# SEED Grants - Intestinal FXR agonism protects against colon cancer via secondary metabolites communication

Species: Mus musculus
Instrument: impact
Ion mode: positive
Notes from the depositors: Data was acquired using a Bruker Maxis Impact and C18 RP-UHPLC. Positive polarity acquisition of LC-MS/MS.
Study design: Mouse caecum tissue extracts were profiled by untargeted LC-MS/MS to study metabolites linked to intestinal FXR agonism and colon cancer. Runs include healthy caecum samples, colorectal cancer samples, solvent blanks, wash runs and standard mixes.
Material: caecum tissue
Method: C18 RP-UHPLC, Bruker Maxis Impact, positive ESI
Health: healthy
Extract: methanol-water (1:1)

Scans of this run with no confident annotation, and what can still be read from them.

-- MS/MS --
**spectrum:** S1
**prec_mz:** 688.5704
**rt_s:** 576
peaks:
- 685.126[4%]
- 553.002[3%]
- 527.515[4%]
- 526.515[17%]
- 510.524[8%] C33H68NO2+
- 509.515[32%]
- 508.510[100%] C33H66NO2+
- 491.505[3%]
- 490.496[8%]
- 338.132[3%]
- 303.310[4%]
- 302.305[7%] C18H40NO2+
- 289.289[3%]
- 288.289[4%]
- 285.303[3%]
- 284.295[11%] C18H38NO+
- 270.278[18%]
- 266.278[6%]
- 256.936[4%]
- 256.264[4%]
- 253.266[5%]
- 252.273[7%]
- 242.247[5%] C15H32NO+
- 208.915[3%]
- 190.898[6%]
- 171.151[4%]
- 109.099[4%]
Likely formula C39H77NO8 ([M+H]+, ion C39H78NO8+). This scan alone may not settle the call.

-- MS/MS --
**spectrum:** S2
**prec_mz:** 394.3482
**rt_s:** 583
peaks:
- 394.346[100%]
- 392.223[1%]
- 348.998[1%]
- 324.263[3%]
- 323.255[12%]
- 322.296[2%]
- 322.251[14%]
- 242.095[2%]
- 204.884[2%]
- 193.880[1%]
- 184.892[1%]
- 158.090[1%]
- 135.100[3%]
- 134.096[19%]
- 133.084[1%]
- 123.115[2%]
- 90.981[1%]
The ion is C28H44N+. This scan alone may not settle the call.

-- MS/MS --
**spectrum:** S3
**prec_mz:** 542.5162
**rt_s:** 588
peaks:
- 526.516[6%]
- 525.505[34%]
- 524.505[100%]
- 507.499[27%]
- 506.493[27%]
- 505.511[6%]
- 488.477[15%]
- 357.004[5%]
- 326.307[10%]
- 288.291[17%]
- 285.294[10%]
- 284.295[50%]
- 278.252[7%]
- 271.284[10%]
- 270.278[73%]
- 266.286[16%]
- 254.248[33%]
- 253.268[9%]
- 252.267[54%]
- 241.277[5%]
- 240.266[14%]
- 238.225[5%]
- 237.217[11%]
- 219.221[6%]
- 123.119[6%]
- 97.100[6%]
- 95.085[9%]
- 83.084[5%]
The ion is C33H68NO4+. This scan alone may not settle the call.

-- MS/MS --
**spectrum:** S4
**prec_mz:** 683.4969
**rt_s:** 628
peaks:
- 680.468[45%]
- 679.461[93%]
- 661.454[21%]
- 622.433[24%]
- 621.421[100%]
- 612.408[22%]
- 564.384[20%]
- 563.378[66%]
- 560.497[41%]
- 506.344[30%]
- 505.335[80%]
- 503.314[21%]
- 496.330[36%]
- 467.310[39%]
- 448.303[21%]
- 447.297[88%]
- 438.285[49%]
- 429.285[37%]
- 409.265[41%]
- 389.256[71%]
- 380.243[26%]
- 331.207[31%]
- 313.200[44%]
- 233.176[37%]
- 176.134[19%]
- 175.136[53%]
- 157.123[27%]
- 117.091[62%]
Fragments with one fitting formula: 157.123 C9H17O2+, 117.091 C6H13O2+.

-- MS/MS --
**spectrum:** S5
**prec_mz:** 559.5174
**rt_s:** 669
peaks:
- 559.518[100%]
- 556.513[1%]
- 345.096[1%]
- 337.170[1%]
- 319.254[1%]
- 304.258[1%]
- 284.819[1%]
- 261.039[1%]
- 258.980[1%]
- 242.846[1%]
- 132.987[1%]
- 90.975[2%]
The ion is C34H68N2NaO2+. Another ion of the same compound would help confirm this.

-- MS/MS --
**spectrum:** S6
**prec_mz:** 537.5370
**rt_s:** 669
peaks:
- 537.529[5%]
- 300.306[6%]
- 299.305[16%] C18H39N2O+
- 283.280[20%]
- 282.280[100%] C18H36NO+
- 281.302[13%]
- 175.034[4%]
Likely formula C34H68N2O2 ([M+H]+, ion C34H69N2O2+). This scan alone may not settle the call.
Possible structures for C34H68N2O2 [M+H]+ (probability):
- N-[2-(hexadecanoylamino)ethyl]hexadecanamide, CCCCCCCCCCCCCCCC(=O)NCCNC(=O)CCCCCCCCCCCCCCC, p=45%
- not listed, p=55%

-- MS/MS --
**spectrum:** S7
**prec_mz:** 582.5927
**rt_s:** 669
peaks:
- 538.536[5%]
- 537.536[7%] C34H69N2O2+ (C2H7N lost)
- 300.313[7%]
- 299.306[46%] C18H39N2O+
- 283.285[14%]
- 282.280[100%] C18H36NO+
- 281.300[12%]
[M+NH4]+ of C36H72N2O2; a weak lead is N-[2-(hexadecanoylamino)ethyl]octadecanamide, CCCCCCCCCCCCCCCCCC(=O)NCCNC(=O)CCCCCCCCCCCCCCC or something close to it.
Possible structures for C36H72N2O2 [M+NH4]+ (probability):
- N-[2-(hexadecanoylamino)ethyl]octadecanamide, CCCCCCCCCCCCCCCCCC(=O)NCCNC(=O)CCCCCCCCCCCCCCC, p=70%
- not listed, p=30%

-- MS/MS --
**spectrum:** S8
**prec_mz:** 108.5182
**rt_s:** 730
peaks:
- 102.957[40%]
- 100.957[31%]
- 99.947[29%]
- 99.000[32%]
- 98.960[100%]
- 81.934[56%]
Likely inorganic or metal-containing ion.
